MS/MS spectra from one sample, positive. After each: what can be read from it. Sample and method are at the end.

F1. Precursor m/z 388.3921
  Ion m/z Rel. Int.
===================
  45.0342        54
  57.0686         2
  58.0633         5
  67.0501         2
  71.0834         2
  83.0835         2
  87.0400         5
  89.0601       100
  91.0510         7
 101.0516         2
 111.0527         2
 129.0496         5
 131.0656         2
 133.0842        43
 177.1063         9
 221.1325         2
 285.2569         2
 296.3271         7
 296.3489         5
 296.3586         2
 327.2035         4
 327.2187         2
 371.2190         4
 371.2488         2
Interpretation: Ion formula probably C27H50N+. Some main peaks are unassigned, so the spectrum may be mixed. The spectrum may be mixed. tR 1.8 min.

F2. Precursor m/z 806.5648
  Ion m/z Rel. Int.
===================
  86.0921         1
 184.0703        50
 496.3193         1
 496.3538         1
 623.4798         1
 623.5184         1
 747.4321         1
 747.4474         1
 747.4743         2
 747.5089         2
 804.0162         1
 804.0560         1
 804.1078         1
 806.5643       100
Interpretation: Ion formula probably C46H81NO8P+. tR 1.8 min.

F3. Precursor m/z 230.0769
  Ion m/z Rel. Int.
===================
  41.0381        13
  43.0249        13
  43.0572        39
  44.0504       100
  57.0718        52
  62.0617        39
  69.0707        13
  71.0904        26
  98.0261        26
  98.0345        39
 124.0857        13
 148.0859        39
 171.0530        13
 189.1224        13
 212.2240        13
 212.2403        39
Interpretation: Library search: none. No confident formula. Precursor loses C5H8O4 to 98.0345. By mass alone: 44.0504 C2H6N+, 41.0381 C3H5+. tR 1.8 min.

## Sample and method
Organism: Homo sapiens
Mass spectrometer: ABI Sciex 6600 TripleTOF
Study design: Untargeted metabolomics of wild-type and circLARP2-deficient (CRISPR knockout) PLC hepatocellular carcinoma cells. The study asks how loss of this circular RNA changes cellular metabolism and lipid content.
Genotype: circLARP2 knockout
Material: Cultured cells
Strain: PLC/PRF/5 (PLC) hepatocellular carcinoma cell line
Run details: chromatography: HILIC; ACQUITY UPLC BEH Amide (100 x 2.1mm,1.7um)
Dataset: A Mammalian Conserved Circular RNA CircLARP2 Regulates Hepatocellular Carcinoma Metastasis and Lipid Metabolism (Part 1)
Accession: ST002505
